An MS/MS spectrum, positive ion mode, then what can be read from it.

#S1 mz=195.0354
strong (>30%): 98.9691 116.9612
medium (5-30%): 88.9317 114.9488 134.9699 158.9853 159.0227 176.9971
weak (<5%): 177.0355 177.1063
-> Reads as inorganic or metal-containing ion. (p = 0.80). tR 0.2 min.

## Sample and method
Organism or sample type: Homo sapiens
This injection: material: plasma; time: visit 3; clinical group: metabolic syndrome
Dataset: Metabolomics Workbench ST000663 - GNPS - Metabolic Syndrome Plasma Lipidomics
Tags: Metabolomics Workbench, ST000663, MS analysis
